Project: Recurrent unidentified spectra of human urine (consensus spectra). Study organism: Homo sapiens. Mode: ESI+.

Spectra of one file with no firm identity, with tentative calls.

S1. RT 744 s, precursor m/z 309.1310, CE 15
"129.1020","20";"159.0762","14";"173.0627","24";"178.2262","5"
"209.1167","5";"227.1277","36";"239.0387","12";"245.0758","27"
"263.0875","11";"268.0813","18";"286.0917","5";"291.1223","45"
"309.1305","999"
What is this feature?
Fragments with one fitting formula: 159.0762 C6H11N2O3+, 129.1020 C6H13N2O+. No formula scored well. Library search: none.

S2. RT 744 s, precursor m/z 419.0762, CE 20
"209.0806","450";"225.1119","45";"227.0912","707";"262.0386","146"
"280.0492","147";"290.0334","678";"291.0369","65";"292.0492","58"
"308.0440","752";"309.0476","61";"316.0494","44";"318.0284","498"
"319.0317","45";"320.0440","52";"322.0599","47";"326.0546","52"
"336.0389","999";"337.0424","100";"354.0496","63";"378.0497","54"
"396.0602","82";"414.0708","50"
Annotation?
Losses from the precursor: C5H7NO3 to 290.0334. Tentative formulas, best first: C15H19N2O10S+, score 0.56. If right, neutral C15H18N2O10S, [M+H]+. Under C15H19N2O10S+: fragment formulas: 378.0497 C13H16NO10S+, 354.0496 C11H16NO10S+, 336.0389 C11H14NO9S+, 326.0546 C10H16NO9S+, 322.0599 C11H16NO8S+, 320.0440 C11H14NO8S+, 318.0284 C11H12NO8S+, 316.0494 C12H14NO7S+, 308.0440 C10H14NO8S+, 292.0492 C10H14NO7S+, 290.0334 C10H12NO7S+, 280.0492 C9H14NO7S+, 262.0386 C9H12NO6S+, 227.0912 C11H15O5+, 225.1119 C12H17O4+, 209.0806 C11H13O4+. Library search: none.

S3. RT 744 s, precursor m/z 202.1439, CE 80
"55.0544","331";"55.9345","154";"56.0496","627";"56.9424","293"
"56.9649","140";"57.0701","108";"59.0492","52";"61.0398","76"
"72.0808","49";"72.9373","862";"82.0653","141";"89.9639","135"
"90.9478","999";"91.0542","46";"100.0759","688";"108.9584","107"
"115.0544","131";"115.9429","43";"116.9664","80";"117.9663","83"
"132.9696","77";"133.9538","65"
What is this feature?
C10H20NO3+; most likely C10H19NO3 as [M+H]+. No structure assigned. Some main peaks are unassigned, so the spectrum may be mixed.

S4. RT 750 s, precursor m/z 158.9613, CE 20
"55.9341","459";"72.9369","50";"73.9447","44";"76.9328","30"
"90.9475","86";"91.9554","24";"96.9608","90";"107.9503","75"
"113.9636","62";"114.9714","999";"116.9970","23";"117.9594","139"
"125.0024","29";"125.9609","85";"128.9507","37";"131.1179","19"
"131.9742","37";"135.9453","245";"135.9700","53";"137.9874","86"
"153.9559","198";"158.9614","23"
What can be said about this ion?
Reads as inorganic or metal-containing ion. (p = 0.80)

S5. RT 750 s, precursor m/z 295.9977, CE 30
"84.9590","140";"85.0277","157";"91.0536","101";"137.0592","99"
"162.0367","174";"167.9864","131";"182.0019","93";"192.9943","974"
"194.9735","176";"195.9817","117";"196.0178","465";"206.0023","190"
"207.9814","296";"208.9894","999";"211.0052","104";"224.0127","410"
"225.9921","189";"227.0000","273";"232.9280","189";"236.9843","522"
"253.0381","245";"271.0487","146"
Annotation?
Reads as metal adduct ion. (p = 0.55)

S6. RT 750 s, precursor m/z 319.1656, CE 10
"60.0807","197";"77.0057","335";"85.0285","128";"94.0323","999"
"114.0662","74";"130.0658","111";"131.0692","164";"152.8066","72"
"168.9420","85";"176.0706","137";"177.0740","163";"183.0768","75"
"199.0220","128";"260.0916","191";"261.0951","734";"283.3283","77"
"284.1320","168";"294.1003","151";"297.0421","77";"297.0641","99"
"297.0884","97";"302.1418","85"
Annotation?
Tentative composition C17H23N2O4+. Some main peaks are unassigned, so the spectrum may be mixed.

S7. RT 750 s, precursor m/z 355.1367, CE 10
"133.0861","14" <C6H13O3+>;"177.1120","10";"179.0704","41" <C10H11O3+>;"179.1044","266" <C9H16NaO2+>
"221.0109","91";"239.0217","13";"281.0605","12";"284.8174","7"
"299.0706","35";"308.9013","14";"311.1395","10";"313.1080","8"
"313.9065","12";"317.0818","8";"327.2024","27";"331.9163","34"
"355.1371","999" <precursor>
Identity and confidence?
Tentative composition C15H24NaO8+. (p = 0.68)

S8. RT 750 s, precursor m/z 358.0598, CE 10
"51.9393","36";"57.9373","59";"90.0549","168" <C3H8NO2+>;"90.8831","72"
"93.0695","47" <C7H9+>;"120.1203","65";"165.0543","141" <C9H9O3+>;"166.1233","64"
"180.8788","67";"189.0547","276" <C11H9O3+>;"194.8079","36";"222.0321","63"
"238.7366","68";"243.0391","62";"269.0118","999" <C11H9O6S+>;"272.0529","68"
"278.1015","86";"358.0594","855" <precursor>
Best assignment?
C14H16NO8S+; most likely C14H15NO8S as [M+H]+. No structure assigned. (p = 0.90)
